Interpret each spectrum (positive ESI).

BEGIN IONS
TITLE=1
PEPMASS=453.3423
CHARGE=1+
453.3427 100 precursor
435.3325 39 C24H43N4O3+
436.3355 13
209.1646 12 C12H21N2O+
210.1489 11 C12H20NO2+
336.2274 10 C18H30N3O3+
226.1911 6 C12H24N3O+
326.2798 5 C18H36N3O2+
100.1118 3 C6H14N+
337.2318 2
210.1672 2
211.1520 1
417.3221 1
228.1593 1
END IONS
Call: [M+H]+ of C24H44N4O4; best candidate, uncertain: O=C1CCCCC(=O)NCCCCCCNC(=O)CCCCC(=O)NCCCCCCN1. Class: Lactams. Retention 4.1 min.
Ranked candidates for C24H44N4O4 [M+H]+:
O=C1CCCCC(=O)NCCCCCCNC(=O)CCCCC(=O)NCCCCCCN1 65%
O=C1CCCCCNC(=O)CCCCCNC(=O)CCCCCNC(=O)CCCCCN1 8%
other 27%

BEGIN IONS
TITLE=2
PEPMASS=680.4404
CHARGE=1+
89.0592 100 C4H9O2+
133.0854 92 C6H13O3+
177.1116 21 C8H17O4+
87.0436 14 C4H7O2+
107.0698 8 C4H11O3+
131.0698 7 C6H11O3+
175.0959 3
117.0904 3
END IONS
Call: C30H66NO15+; most likely C30H62O15 as [M+NH4]+. No structure assigned. Class: Organooxygen compounds. Retention 4.3 min.
Ranked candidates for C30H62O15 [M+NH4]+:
CCOCCOCCOCCOCCOCCOCCOCCOCCOCCOCCOCCOCCOCCOCCO 43%
OCCOCCOCCOCCOCCOCCOCCCCOCCOCCOCCOCCOCCOCCOCCO 17%
other 40%

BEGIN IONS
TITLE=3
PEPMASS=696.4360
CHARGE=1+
89.0592 100 C4H9O2+
133.0855 96 C6H13O3+
177.1117 18 C8H17O4+
87.0436 16 C4H7O2+
107.0697 8 C4H11O3+
131.0700 6 C6H11O3+
175.0959 4
END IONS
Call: [M+NH4]+ of C30H62O16, probably HO-PEG15-OH, OCCOCCOCCOCCOCCOCCOCCOCCOCCOCCOCCOCCOCCOCCOCCO. Class: Organooxygen compounds. Retention 4.4 min.
Ranked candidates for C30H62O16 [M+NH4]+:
HO-PEG15-OH, OCCOCCOCCOCCOCCOCCOCCOCCOCCOCCOCCOCCOCCOCCOCCO 89%
other 11%

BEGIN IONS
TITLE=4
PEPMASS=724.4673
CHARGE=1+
89.0592 100 C4H9O2+
133.0854 86 C6H13O3+
177.1116 20 C8H17O4+
87.0436 16 C4H7O2+
107.0697 8 C4H11O3+
131.0700 7 C6H11O3+
175.0962 4
END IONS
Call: Ion formula probably C32H70NO16+. Retention 4.4 min.
Ranked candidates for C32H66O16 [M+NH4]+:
OCCOCCOCCOCCOCCOCCOCCOCCCCOCCOCCOCCOCCOCCOCCOCCO (in silico) 11%
CCOCCOCCOCCOCCOCCOCCOCCOCCOCCOCCOCCOCCOCCOCCOCCO 4%
other 85%

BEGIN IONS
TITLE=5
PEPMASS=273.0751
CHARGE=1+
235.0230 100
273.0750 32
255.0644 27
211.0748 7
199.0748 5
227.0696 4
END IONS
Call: C15H13O5+; most likely C15H12O5 as [M+H]+. No structure assigned. Much of the strong signal is not assigned to this ion. Retention 4.7 min.

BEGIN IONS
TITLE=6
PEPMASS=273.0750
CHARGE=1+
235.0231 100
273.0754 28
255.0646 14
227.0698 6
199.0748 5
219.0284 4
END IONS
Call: C15H13O5+; most likely C15H12O5 as [M+H]+. No structure assigned. Much of the strong signal is not assigned to this ion. Retention 4.7 min.

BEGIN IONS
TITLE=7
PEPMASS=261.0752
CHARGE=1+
261.0738 100 precursor
223.0234 33
207.0284 29 C10H7O5+
243.0647 12 C14H11O4+
233.0804 12 C13H13O4+
215.0699 8 C13H11O3+
201.0544 7 C12H9O3+
233.0594 6
219.0648 4 C12H11O4+
163.0387 3 C9H7O3+
203.0337 1
131.0490 1
END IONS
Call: Ion formula C14H13O5+; adduct and structure open. Retention 4.9 min.

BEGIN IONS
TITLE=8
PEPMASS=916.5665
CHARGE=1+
89.0593 100 C4H9O2+
133.0855 95 C6H13O3+
87.0436 26 C4H7O2+
177.1118 16 C8H17O4+
131.0704 8 C6H11O3+
175.0961 6 C8H15O4+
107.0703 5 C4H11O3+
END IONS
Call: [M+NH4]+ of C40H82O21, probably OCCOCCOCCOCCOCCOCCOCCOCCOCCOCCOCCOCCOCCOCCOCCOCCOCCOCCOCCOCCO. Class: Organooxygen compounds. Retention 4.9 min.
Ranked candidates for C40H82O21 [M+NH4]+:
OCCOCCOCCOCCOCCOCCOCCOCCOCCOCCOCCOCCOCCOCCOCCOCCOCCOCCOCCOCCO 76%
other 24%

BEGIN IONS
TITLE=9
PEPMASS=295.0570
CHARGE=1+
295.0565 100 precursor
222.9998 44
241.0103 18 C11H6NaO5+
237.0155 9
267.0642 4
253.0491 4 C15H9O4+
277.0474 3
123.0413 2
225.0905 2
249.0917 2
223.0753 1
END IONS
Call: C15H12NaO5+; most likely C15H12O5 as [M+Na]+. No structure assigned. Another ion of the same compound would help confirm this. Retention 5.0 min.

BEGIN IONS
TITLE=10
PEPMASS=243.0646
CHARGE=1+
243.0643 100 precursor
219.0284 38
197.0594 26 C13H9O2+
215.0699 24 C13H11O3+
225.0543 14 C14H9O3+
191.0336 6 C10H7O4+
201.0543 6 C12H9O3+
187.0750 5 C12H11O2+
187.0387 5 C11H7O3+
169.0645 2 C12H9O+
183.0436 2 C12H7O2+
157.0647 2
END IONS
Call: Ion formula C14H11O4+; adduct and structure open. Retention 5.2 min.

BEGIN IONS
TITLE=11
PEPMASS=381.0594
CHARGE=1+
319.0596 100 C19H11O5+
149.0231 36 C8H5O3+
173.0231 30
191.0337 21 C10H7O4+
320.0629 14
363.0494 13 C20H11O7+
147.0439 9 C9H7O2+
END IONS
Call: C20H13O8+; most likely C20H12O8 as [M+H]+. No structure assigned. Retention 5.2 min.
Ranked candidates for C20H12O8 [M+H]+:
O=C1C(O)=C(c2ccccc2C(=O)O)C(=O)C(O)=C1c1ccccc1C(=O)O 10%
other 90%

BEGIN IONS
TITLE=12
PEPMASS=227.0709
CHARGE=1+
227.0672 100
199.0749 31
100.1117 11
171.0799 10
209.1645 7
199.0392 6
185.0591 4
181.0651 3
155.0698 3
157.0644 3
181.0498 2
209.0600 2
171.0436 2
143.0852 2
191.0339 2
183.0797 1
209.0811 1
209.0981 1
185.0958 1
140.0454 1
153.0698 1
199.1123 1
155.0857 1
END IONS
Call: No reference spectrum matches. Formula: undetermined. Mass differences fit CO to 199.0749, C2H4 to 199.0392, C2H2O to 185.0591, CH2O2 to 181.0651. Retention 5.3 min.

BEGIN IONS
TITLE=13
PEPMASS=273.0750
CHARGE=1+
273.0744 100 precursor
255.0644 29 C15H11O4+
235.0231 28
217.0126 19
189.0155 18
227.0697 18 C14H11O3+
149.0229 10 C8H5O3+
213.0541 10 C13H9O3+
125.0569 9
229.0855 9 C14H13O3+
245.0783 7
211.0745 7 C14H11O2+
83.0487 7 C5H7O+
199.0744 7 C13H11O2+
191.0332 6 C10H7O4+
219.0279 5 C11H7O5+
215.0331 4 C12H7O4+
231.0634 4 C13H11O4+
187.0748 4 C12H11O2+
237.0540 3 C15H9O3+
245.0412 3
205.0500 3
201.0903 3 C13H13O2+
187.0388 3 C11H7O3+
171.0040 3
255.0987 3
241.0494 2 C14H9O4+
185.0591 2 C12H9O2+
END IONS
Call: C15H13O5+; most likely C15H12O5 as [M+H]+. No structure assigned. Retention 5.5 min.
Ranked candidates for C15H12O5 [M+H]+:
CC1(C)CC(=O)C2=C(O1)C(=O)c1c(O)cccc1C2=O (in silico) 19%
CC1(C)OC2=C(C(=O)c3c(O)cccc3C2=O)C2OC21 7%
other 74%

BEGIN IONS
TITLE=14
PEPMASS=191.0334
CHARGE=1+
191.0335 100 precursor
163.0389 11 C9H7O3+
167.9767 4
163.0747 2
168.0250 2
121.0281 2 C7H5O2+
149.0229 2 C8H5O3+
135.0435 2 C8H7O2+
177.0306 2
145.0286 1 C9H5O2+
139.9818 1
149.0958 1
173.0598 1
173.0950 1
173.1312 1
155.0350 1
163.1107 1
145.0999 1
117.0689 1
176.0441 1
147.0433 1 C9H7O2+
173.0223 1
145.0639 1
END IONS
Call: C10H7O4+; most likely C10H6O4 as [M+H]+. No structure assigned. Retention 5.7 min.
Ranked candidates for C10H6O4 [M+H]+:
5,8-Dihydroxy-1,4-naphthoquinone, O=C1C=CC(=O)c2c(O)ccc(O)c21 19%
2-Hydroxyjuglone, O=C1C(O)=CC(=O)c2c(O)cccc21 15%
3-Hydroxyjuglone, O=C1C=C(O)C(=O)c2c(O)cccc21 4%
other 62%

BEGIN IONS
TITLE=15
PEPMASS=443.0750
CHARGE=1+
397.0692 100 C24H13O6+
329.0436 83
341.0794 77 C22H13O4+
337.0849 68 C23H13O3+
357.0381 68
369.0745 63 C23H13O5+
353.0795 55 C23H13O4+
301.0486 54
325.0850 54 C22H13O3+
381.0743 40 C24H13O5+
359.0535 28 C21H11O6+
191.0334 23 C10H7O4+
297.0906 21 C21H13O2+
425.0649 19 C25H13O7+
253.0487 19 C15H9O4+
309.0905 17 C22H13O2+
277.0487 17 C17H9O4+
149.0230 17 C8H5O3+
225.0540 17 C14H9O3+
249.0541 16 C16H9O3+
295.0581 15 C17H11O5+
443.0756 12 precursor
379.0582 11
173.0228 11
385.0320 11
331.0590 10 C20H11O5+
239.0697 10
199.0749 10
END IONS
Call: C25H15O8+; most likely C25H14O8 as [M+H]+. No structure assigned. Retention 5.7 min.

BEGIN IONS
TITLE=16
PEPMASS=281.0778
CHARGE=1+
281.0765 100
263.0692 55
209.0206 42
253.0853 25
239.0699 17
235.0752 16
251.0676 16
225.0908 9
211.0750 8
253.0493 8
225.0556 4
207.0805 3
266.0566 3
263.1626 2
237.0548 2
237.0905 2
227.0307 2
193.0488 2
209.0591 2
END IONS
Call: Ion formula C15H14NaO4+; adduct and structure open. Another ion of the same compound would help confirm this. Retention 5.8 min.

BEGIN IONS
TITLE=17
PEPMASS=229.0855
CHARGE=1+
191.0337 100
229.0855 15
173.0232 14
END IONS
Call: C14H13O3+; most likely C14H12O3 as [M+H]+. No structure assigned. Much of the strong signal is not assigned to this ion. Retention 5.8 min.

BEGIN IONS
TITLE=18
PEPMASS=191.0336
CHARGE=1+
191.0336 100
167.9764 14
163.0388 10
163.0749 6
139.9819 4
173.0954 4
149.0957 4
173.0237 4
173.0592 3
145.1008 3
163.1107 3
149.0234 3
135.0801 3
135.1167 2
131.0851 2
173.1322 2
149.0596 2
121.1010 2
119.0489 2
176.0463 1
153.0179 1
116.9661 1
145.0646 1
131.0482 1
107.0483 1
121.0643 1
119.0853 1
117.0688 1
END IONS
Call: C10H7O4+; most likely C10H6O4 as [M+H]+. No structure assigned. Retention 5.9 min.

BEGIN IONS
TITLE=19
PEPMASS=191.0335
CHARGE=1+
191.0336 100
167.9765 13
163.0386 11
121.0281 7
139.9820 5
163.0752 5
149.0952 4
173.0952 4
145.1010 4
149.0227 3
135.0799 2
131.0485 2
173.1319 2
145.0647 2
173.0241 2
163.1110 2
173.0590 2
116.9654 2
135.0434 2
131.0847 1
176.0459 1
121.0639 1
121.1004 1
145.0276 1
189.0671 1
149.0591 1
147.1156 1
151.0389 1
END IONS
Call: C10H7O4+; most likely C10H6O4 as [M+H]+. No structure assigned. Retention 5.9 min.

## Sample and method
Source given for the study: environmental samples
Acquired on: LTQ Orbitrap Elite
Study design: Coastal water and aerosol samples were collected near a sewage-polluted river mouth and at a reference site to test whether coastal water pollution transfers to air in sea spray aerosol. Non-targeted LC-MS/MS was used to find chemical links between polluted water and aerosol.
This injection: material: sea spray aerosol on filter
Study: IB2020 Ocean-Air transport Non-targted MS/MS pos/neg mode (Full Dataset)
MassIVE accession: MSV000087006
